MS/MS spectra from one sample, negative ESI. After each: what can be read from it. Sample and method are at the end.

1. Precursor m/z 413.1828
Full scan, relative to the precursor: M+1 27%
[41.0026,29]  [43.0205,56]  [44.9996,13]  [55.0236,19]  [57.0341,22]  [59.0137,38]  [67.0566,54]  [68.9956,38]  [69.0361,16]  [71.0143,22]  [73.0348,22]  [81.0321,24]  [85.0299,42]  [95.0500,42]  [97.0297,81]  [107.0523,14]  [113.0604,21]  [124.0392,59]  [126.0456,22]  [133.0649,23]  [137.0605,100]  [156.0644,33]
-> By mass alone: 71.0143 C3H3O2-, 69.0361 C4H5O-, 67.0566 C5H7-, 59.0137 C2H3O2-, 57.0341 C3H5O-, 43.0205 C2H3O-, 41.0026 C2HO-. Elutes at 1.2 min. Energy setting: 30.

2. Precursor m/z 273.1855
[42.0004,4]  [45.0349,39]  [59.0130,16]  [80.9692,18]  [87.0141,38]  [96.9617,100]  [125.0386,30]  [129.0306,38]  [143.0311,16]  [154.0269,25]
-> Tentative composition C18H25O2-. This ion alone may not settle the call. Much of the strong signal is not assigned to this ion. The spectrum may be mixed. Elutes at 1.2 min. Energy setting: 30.

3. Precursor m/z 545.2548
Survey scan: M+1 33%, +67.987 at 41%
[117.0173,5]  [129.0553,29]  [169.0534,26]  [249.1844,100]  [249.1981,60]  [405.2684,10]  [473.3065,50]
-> Tentatively the lipid MGMG 18:5 (C27H42O9, [M+Cl]-). This ion alone may not settle the call. Elutes at 1.2 min. Energy setting: 30.
Peaks: 117.0173: C4H5O4-; 129.0553: C6H9O3-; 249.1844: C16H25O2-; 249.1981: C14H30ClO-; 405.2684: C24H37O5- (C3H5ClO4 lost)

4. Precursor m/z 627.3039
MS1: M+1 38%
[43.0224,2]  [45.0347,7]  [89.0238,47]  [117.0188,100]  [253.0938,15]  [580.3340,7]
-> By mass alone: 89.0238 C3H5O3-, 45.0347 C2H5O-. Candidate ion formulas, none certain: C35H48O8P- (score 0.39, explains 95%). Elutes at 1.2 min. Energy setting: 30.

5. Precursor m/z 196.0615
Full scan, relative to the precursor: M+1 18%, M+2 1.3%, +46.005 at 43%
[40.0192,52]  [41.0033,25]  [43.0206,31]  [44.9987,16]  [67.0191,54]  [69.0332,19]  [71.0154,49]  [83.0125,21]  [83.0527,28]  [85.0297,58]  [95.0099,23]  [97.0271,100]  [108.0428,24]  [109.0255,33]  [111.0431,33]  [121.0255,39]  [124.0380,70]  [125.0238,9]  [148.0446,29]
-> C9H10NO4-; most likely C9H11NO4 as [M-H]-. No structure assigned. Much of the strong signal is not assigned to this ion. Elutes at 1.2 min. Energy setting: 30.

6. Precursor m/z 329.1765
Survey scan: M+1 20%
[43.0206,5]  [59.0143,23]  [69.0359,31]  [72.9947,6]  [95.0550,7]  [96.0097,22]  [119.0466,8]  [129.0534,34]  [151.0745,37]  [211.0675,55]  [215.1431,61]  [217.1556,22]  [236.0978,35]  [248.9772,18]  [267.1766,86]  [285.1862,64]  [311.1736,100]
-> Tentative composition C20H25O4-. Elutes at 1.2 min. Energy setting: 30.
Peaks: 43.0206: C2H3O-; 59.0143: C2H3O2-; 69.0359: C4H5O-; 72.9947: C2HO3-; 151.0745: C9H11O2- (C11H14O2 lost); 215.1431: C15H19O- (C5H6O3 lost); 267.1766: C19H23O- (CH2O3 lost); 285.1862: C19H25O2- (CO2 lost)

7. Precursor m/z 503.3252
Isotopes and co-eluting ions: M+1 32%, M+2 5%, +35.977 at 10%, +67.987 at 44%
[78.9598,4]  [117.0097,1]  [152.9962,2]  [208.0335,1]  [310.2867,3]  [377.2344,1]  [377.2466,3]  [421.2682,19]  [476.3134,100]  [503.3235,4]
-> Mass differences fit HCN to 476.3134. Candidate ion formulas, none certain: C25H48N2O6P- (score 0.10, explains 100%). Elutes at 1.2 min. Energy setting: 30.

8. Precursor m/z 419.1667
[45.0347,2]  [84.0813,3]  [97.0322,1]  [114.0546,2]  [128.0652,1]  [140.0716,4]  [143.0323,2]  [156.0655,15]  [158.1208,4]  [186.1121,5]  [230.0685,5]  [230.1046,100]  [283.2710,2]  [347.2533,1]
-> Tentative composition C20H28NaO8-. This ion alone may not settle the call. Much of the strong signal is not assigned to this ion. Elutes at 1.2 min. Energy setting: 30.

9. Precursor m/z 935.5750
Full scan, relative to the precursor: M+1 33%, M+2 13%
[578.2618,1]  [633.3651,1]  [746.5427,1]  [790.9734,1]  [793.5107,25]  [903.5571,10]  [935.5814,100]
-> The ion is C48H89O13P2-. A better scan would help confirm this. Elutes at 1.2 min. Energy setting: 30.

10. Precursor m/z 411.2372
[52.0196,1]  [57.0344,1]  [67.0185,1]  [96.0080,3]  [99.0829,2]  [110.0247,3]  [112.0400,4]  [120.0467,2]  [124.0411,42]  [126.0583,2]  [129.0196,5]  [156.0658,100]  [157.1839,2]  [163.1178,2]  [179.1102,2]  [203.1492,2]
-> Tentative composition C22H35O7-. A better scan would help confirm this. Much of the strong signal is not assigned to this ion. The spectrum may be mixed. Elutes at 1.3 min. Energy setting: 30.

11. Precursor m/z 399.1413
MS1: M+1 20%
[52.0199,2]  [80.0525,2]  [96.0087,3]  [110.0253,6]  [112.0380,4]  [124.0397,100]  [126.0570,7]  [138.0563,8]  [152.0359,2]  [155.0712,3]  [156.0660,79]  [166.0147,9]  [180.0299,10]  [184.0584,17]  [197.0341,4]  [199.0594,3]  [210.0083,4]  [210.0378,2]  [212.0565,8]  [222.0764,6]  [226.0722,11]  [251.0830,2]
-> Likely magnesium adduct ion: MgC16H25NO9-. Elutes at 1.2 min. Energy setting: 30.

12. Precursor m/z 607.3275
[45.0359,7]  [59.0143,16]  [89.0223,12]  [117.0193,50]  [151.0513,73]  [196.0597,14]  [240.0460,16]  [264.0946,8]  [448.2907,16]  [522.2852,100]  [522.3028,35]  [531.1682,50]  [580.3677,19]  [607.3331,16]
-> By mass alone: 59.0143 C2H3O2-, 45.0359 C2H5O-. The spectrum may be mixed. Elutes at 1.2 min. Energy setting: 30.

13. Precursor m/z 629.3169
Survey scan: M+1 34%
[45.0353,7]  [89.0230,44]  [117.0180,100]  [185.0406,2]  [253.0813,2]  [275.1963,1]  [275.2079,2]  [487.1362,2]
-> By mass alone: 89.0230 C3H5O3-, 45.0353 C2H5O-. Elutes at 1.2 min. Energy setting: 30.

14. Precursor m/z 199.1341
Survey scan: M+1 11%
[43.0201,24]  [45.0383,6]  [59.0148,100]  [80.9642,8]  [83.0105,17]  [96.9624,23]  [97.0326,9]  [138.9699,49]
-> C11H19O3-; most likely C11H20O3 as [M-H]-. No structure assigned. Elutes at 1.2 min. Energy setting: 30.
Peaks: 43.0201: C2H3O- (C9H16O2 lost); 59.0148: C2H3O2- (C9H16O lost)

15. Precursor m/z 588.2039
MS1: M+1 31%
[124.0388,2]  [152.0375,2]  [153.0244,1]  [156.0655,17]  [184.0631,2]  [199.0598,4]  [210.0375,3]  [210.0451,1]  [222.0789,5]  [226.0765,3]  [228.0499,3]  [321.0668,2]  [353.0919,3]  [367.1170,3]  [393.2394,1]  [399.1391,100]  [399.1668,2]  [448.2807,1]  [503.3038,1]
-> No confident match or formula. Elutes at 1.3 min. Energy setting: 30.

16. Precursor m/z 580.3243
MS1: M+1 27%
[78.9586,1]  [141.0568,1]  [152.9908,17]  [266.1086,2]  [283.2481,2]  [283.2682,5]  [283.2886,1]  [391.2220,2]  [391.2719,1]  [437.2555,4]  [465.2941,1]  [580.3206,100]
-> Tentative composition C27H51NO10P-. Elutes at 1.2 min. Energy setting: 30.
Peaks: 141.0568: C7H9O3-; 391.2220: C19H36O6P- (C8H15NO4 lost); 391.2719: C20H39O7- (C7H12NO3P lost); 437.2555: C24H37O7- (C3H14NO3P lost); 580.3206: precursor
Ranked candidates for C27H52NO10P [M-H]-: 0.07 CCCCCCCCCCCCCCCCCC(=O)OCC(O)COP(=O)(O)OCC(NC(=O)CC)C(=O)O; 0.03 CCCCCCCCCCCCCCCCCC(=O)OCC(O)COP(=O)(O)OCCNC(=O)CCC(=O)O (in silico); 0.90 something else

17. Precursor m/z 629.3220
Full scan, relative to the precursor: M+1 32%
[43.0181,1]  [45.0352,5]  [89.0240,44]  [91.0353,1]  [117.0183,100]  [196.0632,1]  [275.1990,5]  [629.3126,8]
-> By mass alone: 89.0240 C3H5O3-. Candidate ion formulas, none certain: C37H45N2O7- (score 0.08, explains 95%). Elutes at 1.3 min. Energy setting: 30.

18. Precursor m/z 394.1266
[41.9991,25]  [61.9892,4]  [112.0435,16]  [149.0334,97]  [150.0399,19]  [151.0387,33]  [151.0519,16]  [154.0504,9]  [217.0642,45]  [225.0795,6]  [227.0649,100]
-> Candidate ion formulas, none certain: C15H25NO9P- (score 0.22, explains 100%). Elutes at 1.2 min. Energy setting: 30.

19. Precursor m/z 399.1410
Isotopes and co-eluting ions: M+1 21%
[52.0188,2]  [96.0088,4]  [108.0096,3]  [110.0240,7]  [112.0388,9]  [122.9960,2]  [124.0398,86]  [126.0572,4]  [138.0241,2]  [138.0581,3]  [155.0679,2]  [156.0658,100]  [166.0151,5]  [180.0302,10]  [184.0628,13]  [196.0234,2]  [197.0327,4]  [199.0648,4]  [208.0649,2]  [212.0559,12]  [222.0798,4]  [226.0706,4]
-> Likely magnesium adduct ion: MgC16H25NO9-. Elutes at 1.3 min. Energy setting: 30.

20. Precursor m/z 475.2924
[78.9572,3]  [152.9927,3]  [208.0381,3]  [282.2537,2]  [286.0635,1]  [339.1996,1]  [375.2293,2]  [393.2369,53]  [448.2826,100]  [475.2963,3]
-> Mass differences fit HCN to 448.2826. Candidate ion formulas, none certain: C25H39N4O5- (score 0.14, explains 90%). Elutes at 1.2 min. Energy setting: 30.

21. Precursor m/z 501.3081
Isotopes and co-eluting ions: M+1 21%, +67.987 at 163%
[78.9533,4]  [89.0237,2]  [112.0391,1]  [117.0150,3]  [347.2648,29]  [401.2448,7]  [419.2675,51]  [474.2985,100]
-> Mass differences fit HCN to 474.2985. Candidate ion formulas, none certain: C27H41N4O5- (score 0.11, explains 88%). Elutes at 1.2 min. Energy setting: 30.

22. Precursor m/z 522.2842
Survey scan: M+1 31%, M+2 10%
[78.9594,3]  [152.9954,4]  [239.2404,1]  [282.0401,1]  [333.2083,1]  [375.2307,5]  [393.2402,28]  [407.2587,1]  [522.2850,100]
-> Mass differences fit C5H7NO3 to 393.2402. Candidate ion formulas, none certain: C24H45NO9P- (score 0.63, explains 100%). Top candidate: [M-H]- of C24H46NO9P. If C24H45NO9P-: main product ions: 393.2402 C19H38O6P-, 375.2307 C19H36O5P-, 152.9954 C3H6O5P-, 78.9594 O3P-. Elutes at 1.3 min. Energy setting: 30.

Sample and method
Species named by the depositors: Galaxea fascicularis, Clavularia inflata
Acquired on: ABI Sciex 6600 TripleTOF
Preparation in this study: Frozen holobiont ground, extracted with methanol/acetonitrile/water (2:2:1), dried, reconstituted in acetonitrile/water; HILIC (BEH Amide) LC-MS/MS on TripleTOF 6600, IDA, positive and negative modes.
Treatment: control (27 °C)
Time: 72 h
Method: HILIC, negative mode
Material: whole coral holobiont
Sample: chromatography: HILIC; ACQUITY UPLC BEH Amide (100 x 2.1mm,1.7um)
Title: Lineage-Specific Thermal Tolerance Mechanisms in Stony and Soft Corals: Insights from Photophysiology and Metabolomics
